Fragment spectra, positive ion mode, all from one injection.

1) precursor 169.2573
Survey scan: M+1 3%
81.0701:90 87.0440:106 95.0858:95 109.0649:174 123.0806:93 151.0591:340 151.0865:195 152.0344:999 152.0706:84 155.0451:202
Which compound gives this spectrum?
Unassigned. Eluted at 322 s. Energy setting: 30.

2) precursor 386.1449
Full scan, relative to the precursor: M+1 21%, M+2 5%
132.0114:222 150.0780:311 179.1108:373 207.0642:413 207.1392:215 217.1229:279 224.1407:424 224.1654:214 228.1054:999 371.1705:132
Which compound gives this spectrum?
Tentative composition C17H24NO9+. A better scan would help confirm this. Eluted at 323 s. Energy setting: 30.

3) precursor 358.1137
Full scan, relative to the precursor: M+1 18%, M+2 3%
119.0493:32 147.0442:60[C9H7O2+] 175.0392:304[C10H7O3+ (loss of C5H13NO6)] 207.0654:999[C11H11O4+ (loss of C4H9NO5)]
Best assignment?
Tentatively Sinapoyl malate, COc1cc(C=CC(=O)OC(CC(=O)O)C(=O)O)cc(OC)c1O (C15H16O9, [M+NH4]+). Class: Cinnamic acids and derivatives. Eluted at 321 s. Energy setting: 30.
Structure candidates for C15H16O9 [M+NH4]+, most likely first: Sinapoyl malate, COc1cc(C=CC(=O)OC(CC(=O)O)C(=O)O)cc(OC)c1O (0.55); not listed (0.45)

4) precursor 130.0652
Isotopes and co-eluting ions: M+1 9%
84.0446:20 103.0545:31[C8H7+ (loss of HCN)] 130.0652:999[C9H8N+ precursor]
Best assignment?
Tentative composition C9H8N+. Possibly formed in the source. Eluted at 317 s. Energy setting: 30.

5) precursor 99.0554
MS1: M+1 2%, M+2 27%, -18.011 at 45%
54.0341:13 81.0449:999[C4H5N2+ (loss of H2O)] 99.0554:70[C4H7N2O+ precursor]
Annotation?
Likely 1H-imidazol-5-ylmethanol, OCc1cnc[nH]1 (C4H6N2O, [M+H]+). Eluted at 325 s. Energy setting: 30.
Structure candidates for C4H6N2O [M+H]+, most likely first: 1H-imidazol-5-ylmethanol, OCc1cnc[nH]1 (0.75); 2H-imidazol-2-ylmethanol, OCC1N=CC=N1 (0.05); 4H-pyrazol-3-ylmethanol, OCC1=NN=CC1 (0.05); not listed (0.15)

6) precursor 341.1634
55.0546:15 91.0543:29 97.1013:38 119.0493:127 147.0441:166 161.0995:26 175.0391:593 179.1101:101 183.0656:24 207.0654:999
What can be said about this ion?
Ranked ion formulas (unconfirmed): C16H26N2O4P+ 0.10. The spectrum may be mixed. Eluted at 324 s. Energy setting: 30.

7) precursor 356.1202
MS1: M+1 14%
69.0700:188[C5H9+] 79.0543:92[C6H7+] 80.9829:81 85.0285:185[C4H5O2+] 96.0809:999[C6H10N+] 113.0421:54[C6H9S+] 145.0495:56[C6H9O4+] 146.0636:157[C6H12NOS+] 176.0563:105[C7H14NS2+ (loss of C6H12O6)] 194.0670:349[C7H16NOS2+ (piece *SC(CCCCCSC)=NO)]
What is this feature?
Likely 5-Methylthiopentyldesulfoglucosinolate, CSCCCCCC(=NO)SC1OC(CO)C(O)C(O)C1O (C13H25NO6S2, [M+H]+). Class: Organooxygen compounds. Eluted at 325 s. Energy setting: 30.
Structure candidates for C13H25NO6S2 [M+H]+, most likely first: 5-Methylthiopentyldesulfoglucosinolate, CSCCCCCC(=NO)SC1OC(CO)C(O)C(O)C1O (0.70); C[S+]([O-])CCCCCC(=N)SC1OC(CO)C(O)C(O)C1O (0.04); not listed (0.26)

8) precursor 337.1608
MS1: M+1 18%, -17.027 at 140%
70.0653:82[C4H8N+] 112.0758:330[C6H10NO+] 114.0371:66 116.0709:44[C5H10NO2+] 140.0704:79[C7H10NO2+ (loss of C6H15NO6)] 158.0813:999[C7H12NO3+ (loss of C6H13NO5)] 175.0783:109 182.0814:76[C9H12NO3+ (loss of C4H13NO5)] 273.0363:292 319.1302:33
Best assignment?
C13H25N2O8+; most likely C13H21NO8 as [M+NH4]+. No structure assigned. Eluted at 315 s. Energy setting: 30.
Structure candidates for C13H21NO8 [M+NH4]+, most likely first: CC(=O)N1CCCC1C(=O)OC1OC(CO)C(O)C(O)C1O (in silico) (0.16); not listed (0.84)

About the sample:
Organism: Arabidopsis thaliana
Acquired on: Thermo Q Exactive HF hybrid Orbitrap
Material: plant tissue
Method: HILIC amide, positive mode
Dataset: Arabidopsis Nit1 knockout metabolomics
